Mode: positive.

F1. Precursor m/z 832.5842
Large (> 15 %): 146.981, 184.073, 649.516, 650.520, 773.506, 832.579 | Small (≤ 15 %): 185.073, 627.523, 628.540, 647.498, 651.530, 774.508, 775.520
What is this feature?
Tentative composition C46H84NNaO8P+. Likely class: Glycerophospholipids. Elutes at 8.1 min.
Assigned peaks: m/z 832.579 C46H84NNaO8P+ (precursor) | m/z 775.520 C43H77NaO8P+ (C3H7N lost) | m/z 774.508 C42H74NNaO8P+ (C4H10 lost) | m/z 773.506 C43H75NaO8P+ (C3H9N lost) | m/z 146.981 C2H5NaO4P+

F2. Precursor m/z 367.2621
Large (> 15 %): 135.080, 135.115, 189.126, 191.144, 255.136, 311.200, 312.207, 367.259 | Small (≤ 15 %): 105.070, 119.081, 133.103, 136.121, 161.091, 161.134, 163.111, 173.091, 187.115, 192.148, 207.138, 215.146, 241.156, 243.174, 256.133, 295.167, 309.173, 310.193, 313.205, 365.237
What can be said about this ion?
Tentative composition C25H35O2+. Elutes at 8.1 min.
Assigned peaks: m/z 367.259 C25H35O2+ (precursor) | m/z 311.200 C21H27O2+ (C4H8 lost) | m/z 295.167 C20H23O2+ (C5H12 lost) | m/z 255.136 C17H19O2+ (C8H16 lost) | m/z 243.174 C17H23O+ (C8H12O lost) | m/z 241.156 C17H21O+ (C8H14O lost) | m/z 207.138 C13H19O2+ (C12H16 lost) | m/z 191.144 C13H19O+ (C12H16O lost) | m/z 189.126 C13H17O+ (C12H18O lost) | m/z 163.111 C11H15O+ | m/z 135.080 C9H11O+ | m/z 105.070 C8H9+

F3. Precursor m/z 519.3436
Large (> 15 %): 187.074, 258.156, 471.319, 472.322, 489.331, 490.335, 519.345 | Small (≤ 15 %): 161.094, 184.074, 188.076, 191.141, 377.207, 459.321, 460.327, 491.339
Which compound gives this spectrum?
Precursor loses CH2O to 489.331, C2H4O2 to 459.321. Elutes at 8.2 min.

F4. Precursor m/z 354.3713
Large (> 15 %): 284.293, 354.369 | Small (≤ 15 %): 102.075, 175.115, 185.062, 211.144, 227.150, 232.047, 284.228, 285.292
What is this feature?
Candidate ion formulas, none certain: C23H48NO+, score 0.37. Elutes at 8.6 min.

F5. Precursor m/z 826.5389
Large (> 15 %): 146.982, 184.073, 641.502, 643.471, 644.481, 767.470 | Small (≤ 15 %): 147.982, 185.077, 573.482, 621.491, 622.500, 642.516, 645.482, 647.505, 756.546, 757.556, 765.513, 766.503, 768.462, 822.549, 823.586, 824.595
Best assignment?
Tentatively the lipid PC 40:10 (C48H76NO8P, [M+H]+). A better scan would help confirm this. Elutes at 8.6 min.
Assigned peaks: m/z 768.462 C44H67NO8P+ (C4H10 lost) | m/z 184.073 C5H15NO4P+

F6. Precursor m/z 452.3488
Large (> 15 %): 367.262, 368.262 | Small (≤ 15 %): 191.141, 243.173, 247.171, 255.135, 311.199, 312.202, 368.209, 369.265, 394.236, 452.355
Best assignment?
Candidate ion formulas, none certain: C30H46NO2+, score 0.50. Elutes at 8.8 min.

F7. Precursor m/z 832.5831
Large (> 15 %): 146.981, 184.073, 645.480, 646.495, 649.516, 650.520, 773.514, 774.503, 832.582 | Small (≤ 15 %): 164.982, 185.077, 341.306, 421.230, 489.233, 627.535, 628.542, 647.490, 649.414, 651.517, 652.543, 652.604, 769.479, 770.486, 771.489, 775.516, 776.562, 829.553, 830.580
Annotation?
Tentative composition C46H84NNaO8P+. Likely class: Glycerophospholipids. Elutes at 8.9 min.
Assigned peaks: m/z 776.562 C45H79NO7P+ (CH5NaO lost) | m/z 774.503 C42H74NNaO8P+ (C4H10 lost) | m/z 650.520 C37H74NNaO4P+ (C9H10O4 lost) | m/z 649.414 C35H63NaO7P+ (C11H21NO lost) | m/z 146.981 C2H5NaO4P+

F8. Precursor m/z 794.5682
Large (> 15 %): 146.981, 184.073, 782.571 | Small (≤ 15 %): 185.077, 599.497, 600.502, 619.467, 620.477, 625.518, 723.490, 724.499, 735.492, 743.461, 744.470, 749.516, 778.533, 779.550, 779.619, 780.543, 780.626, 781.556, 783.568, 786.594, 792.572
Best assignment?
C45H81NO8P+; most likely C45H80NO8P as [M+H]+. No structure assigned. Likely class: Glycerophospholipids. Elutes at 9.0 min.
Assigned peaks: m/z 778.533 C44H77NO8P+ (CH4 lost) | m/z 749.516 C43H74O8P+ (C2H7N lost) | m/z 735.492 C42H72O8P+ (C3H9N lost) | m/z 723.490 C41H72O8P+ (C4H9N lost) | m/z 620.477 C37H67NO4P+ (C8H14O4 lost) | m/z 619.467 C34H68O7P+ (C11H13NO lost) | m/z 184.073 C5H15NO4P+

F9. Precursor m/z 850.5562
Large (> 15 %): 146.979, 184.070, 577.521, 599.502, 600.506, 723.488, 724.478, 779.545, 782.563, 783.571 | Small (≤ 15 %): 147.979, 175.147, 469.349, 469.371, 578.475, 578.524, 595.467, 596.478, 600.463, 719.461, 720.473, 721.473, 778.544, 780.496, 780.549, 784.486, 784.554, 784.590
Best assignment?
Tentative composition C45H82NNaO10P+. Another ion of the same compound would help confirm this. Elutes at 9.2 min.
Assigned peaks: m/z 719.461 C39H69NaO8P+ (C6H13NO2 lost) | m/z 175.147 C13H19+ | m/z 147.979 C3H3NO4P+

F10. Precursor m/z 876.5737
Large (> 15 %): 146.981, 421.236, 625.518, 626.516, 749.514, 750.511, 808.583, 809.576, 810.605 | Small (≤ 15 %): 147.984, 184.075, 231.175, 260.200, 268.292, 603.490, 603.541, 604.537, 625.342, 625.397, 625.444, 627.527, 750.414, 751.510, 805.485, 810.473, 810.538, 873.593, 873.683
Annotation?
Tentative composition C47H84NNaO10P+. Another ion of the same compound would help confirm this. Elutes at 9.4 min.
Assigned peaks: m/z 625.342 C31H55NaO9P+ | m/z 260.200 C17H26NO+ | m/z 231.175 C16H23O+ | m/z 184.075 C12H10NO+ | m/z 146.981 C2H5NaO4P+

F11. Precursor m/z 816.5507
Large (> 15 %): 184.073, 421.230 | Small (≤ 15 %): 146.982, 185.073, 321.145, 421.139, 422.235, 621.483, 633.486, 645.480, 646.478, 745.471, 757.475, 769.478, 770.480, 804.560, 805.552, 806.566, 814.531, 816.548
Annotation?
Tentative composition C47H79NO8P+. Elutes at 9.7 min.
Assigned peaks: m/z 816.548 C47H79NO8P+ (precursor) | m/z 757.475 C44H70O8P+ (C3H9N lost) | m/z 645.480 C36H70O7P+ (C11H9NO lost) | m/z 421.139 C21H26O7P+ | m/z 184.073 C5H15NO4P+

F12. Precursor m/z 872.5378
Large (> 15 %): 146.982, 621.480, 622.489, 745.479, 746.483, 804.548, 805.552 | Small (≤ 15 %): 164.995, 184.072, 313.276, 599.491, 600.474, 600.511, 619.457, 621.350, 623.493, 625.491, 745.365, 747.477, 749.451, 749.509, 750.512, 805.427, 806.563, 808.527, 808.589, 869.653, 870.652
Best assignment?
Tentative composition C47H80NNaO10P+. Another ion of the same compound would help confirm this. Elutes at 9.8 min.
Assigned peaks: m/z 146.982 C2H5NaO4P+

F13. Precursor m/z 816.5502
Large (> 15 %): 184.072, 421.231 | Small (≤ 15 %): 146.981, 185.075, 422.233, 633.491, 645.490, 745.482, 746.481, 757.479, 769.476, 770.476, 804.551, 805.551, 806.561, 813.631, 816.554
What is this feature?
Tentative composition C47H79NO8P+. Elutes at 9.8 min.
Assigned peaks: m/z 816.554 C47H79NO8P+ (precursor) | m/z 745.482 C43H70O8P+ (C4H9N lost) | m/z 645.490 C43H65O4+ (C4H14NO4P lost) | m/z 184.072 C5H15NO4P+

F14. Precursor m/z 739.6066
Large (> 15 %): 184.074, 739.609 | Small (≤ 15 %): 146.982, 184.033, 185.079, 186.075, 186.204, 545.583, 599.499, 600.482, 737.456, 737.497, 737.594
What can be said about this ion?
Tentatively the lipid SM 38:2;O2 (C43H85N2O6P, [M+H-H2O]+). Elutes at 10.3 min.
Assigned peaks: m/z 739.609 C43H84N2O5P+ (precursor) | m/z 146.982 C4H4O4P+

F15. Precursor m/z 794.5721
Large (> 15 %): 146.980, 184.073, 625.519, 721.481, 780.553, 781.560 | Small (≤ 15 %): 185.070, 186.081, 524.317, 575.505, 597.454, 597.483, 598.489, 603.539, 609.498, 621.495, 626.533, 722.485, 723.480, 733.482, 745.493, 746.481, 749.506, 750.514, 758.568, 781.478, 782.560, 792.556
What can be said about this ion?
Tentative composition C45H81NO8P+. A better scan would help confirm this. Elutes at 10.9 min.
Assigned peaks: m/z 780.553 C44H79NO8P+ (CH2 lost) | m/z 749.506 C43H74O8P+ (C2H7N lost) | m/z 721.481 C41H70O8P+ (C4H11N lost) | m/z 597.454 C38H61O5+ (C7H20NO3P lost) | m/z 184.073 C5H15NO4P+

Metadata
Source given for the study: animalia
MS platform: maXis
Preparation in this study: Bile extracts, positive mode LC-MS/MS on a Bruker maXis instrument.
Run details: method: positive mode LC-MS/MS, maXis; material: bile
Dataset: Bile Extracts from over 1600 animals Positive mode
